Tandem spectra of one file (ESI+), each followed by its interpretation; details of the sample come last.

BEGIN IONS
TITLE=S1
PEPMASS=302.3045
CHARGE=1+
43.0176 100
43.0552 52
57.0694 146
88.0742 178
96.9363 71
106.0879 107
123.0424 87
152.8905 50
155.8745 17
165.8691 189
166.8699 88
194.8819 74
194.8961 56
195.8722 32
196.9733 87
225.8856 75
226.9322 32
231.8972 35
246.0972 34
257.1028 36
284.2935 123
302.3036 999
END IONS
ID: Ion formula C18H40NO2+; adduct and structure open.

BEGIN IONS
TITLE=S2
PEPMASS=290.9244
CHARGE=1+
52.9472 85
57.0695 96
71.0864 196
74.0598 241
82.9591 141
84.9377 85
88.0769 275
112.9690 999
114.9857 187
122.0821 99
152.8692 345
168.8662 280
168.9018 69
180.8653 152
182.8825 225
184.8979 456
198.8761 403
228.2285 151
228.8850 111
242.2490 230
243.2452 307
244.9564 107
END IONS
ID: Fragments with one fitting formula: 74.0598 C3H8NO+, 71.0864 C5H11+, 57.0695 C4H9+.

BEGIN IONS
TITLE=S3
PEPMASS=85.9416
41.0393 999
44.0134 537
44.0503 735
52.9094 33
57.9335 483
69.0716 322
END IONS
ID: Unassigned.

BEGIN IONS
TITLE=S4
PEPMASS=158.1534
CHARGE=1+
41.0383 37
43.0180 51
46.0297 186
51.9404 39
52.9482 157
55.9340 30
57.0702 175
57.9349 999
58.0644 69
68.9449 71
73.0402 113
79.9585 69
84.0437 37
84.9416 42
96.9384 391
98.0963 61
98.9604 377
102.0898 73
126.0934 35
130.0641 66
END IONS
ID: Best ion formula, uncertain: C9H20NO+. This spectrum alone may not be enough to confirm it. Much of the strong signal is not assigned to this ion.

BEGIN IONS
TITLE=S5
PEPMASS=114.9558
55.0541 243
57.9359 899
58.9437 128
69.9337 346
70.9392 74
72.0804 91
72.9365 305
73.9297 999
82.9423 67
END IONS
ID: Reads as inorganic or metal-containing ion.

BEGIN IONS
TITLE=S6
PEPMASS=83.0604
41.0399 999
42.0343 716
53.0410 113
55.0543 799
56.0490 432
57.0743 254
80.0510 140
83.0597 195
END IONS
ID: Ion formula C4H7N2+; adduct and structure open. This scan alone may not settle the call.

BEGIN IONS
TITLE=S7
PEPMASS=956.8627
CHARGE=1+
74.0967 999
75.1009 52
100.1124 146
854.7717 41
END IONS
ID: Fragments with one fitting formula: 100.1124 C6H14N+, 74.0967 C4H12N+.

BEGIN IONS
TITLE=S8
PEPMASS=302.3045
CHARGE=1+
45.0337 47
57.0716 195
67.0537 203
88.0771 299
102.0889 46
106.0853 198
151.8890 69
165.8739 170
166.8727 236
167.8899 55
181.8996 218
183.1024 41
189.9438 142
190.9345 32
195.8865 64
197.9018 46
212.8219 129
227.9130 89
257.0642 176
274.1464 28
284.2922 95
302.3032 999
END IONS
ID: Ion formula C18H40NO2+; adduct and structure open.

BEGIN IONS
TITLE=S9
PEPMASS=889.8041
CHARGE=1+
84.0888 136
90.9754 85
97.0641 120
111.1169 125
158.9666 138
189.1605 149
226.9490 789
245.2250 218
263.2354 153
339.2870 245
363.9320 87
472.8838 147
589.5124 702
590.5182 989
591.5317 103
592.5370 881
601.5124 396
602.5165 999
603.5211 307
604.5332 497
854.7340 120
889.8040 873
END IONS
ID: Fragments with one fitting formula: 111.1169 C8H15+.

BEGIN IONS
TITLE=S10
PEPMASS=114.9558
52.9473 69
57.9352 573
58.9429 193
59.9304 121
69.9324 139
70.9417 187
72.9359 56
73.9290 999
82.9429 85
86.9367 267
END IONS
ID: Reads as inorganic or metal-containing ion.

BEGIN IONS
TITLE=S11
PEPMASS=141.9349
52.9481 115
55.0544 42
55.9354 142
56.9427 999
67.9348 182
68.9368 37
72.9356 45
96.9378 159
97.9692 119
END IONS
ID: Reads as inorganic or metal-containing ion.

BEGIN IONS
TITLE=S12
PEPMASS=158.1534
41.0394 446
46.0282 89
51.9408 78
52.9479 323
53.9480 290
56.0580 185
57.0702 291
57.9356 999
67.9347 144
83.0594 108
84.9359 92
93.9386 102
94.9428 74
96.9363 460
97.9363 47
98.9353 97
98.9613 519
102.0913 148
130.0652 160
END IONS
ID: Best ion formula, uncertain: C9H20NO+. This spectrum alone may not be enough to confirm it. Much of the strong signal is not assigned to this ion.

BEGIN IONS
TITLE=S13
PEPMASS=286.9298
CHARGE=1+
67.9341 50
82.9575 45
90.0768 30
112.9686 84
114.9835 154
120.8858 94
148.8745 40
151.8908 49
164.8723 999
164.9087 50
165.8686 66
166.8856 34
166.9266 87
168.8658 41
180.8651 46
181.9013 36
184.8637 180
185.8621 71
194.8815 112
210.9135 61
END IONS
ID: Reads as inorganic or metal-containing ion.

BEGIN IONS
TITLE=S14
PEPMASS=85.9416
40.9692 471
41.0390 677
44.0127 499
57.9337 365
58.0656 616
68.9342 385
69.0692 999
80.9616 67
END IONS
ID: Unknown.

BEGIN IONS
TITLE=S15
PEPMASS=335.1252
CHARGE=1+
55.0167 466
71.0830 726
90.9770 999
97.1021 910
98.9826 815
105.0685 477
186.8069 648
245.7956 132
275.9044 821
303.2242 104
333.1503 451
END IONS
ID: Fragments with one fitting formula: 97.1021 C7H13+, 55.0167 C3H3O+.

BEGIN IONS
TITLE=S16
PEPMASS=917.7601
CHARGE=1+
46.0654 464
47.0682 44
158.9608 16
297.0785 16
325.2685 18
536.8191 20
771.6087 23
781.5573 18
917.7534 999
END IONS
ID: Ion formula C58H102NaO6+; adduct and structure open. Another ion of the same compound would help confirm this.

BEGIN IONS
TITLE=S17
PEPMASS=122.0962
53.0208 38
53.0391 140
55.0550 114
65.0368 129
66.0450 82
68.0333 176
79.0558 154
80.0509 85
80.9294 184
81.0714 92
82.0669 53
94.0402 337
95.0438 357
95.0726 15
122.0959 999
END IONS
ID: Ion formula C8H12N+; adduct and structure open.

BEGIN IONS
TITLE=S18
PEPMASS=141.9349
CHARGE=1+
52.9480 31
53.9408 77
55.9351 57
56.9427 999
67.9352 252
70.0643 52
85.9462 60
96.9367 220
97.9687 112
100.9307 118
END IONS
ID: Reads as inorganic or metal-containing ion.

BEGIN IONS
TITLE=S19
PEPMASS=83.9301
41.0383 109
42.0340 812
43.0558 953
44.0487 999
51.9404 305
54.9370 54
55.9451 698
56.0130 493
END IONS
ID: No annotation.

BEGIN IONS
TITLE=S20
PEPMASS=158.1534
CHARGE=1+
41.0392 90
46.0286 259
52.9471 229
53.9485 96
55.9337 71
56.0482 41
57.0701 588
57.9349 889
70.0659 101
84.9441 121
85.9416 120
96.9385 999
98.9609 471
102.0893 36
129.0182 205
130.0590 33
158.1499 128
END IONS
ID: Best ion formula, uncertain: C9H20NO+. This spectrum alone may not be enough to confirm it. Much of the strong signal is not assigned to this ion.

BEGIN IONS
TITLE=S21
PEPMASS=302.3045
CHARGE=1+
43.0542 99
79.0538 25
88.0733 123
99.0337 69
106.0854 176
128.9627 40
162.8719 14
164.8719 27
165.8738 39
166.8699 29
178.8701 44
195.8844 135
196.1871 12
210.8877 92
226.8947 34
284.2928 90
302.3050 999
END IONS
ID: Ion formula C18H40NO2+; adduct and structure open.

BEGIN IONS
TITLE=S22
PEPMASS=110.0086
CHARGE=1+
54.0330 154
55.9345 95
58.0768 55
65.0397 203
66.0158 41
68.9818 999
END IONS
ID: Reads as inorganic or metal-containing ion.

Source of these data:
Species: Homo sapiens
Acquired on: 6545 Q-TOF LC/MS
Study: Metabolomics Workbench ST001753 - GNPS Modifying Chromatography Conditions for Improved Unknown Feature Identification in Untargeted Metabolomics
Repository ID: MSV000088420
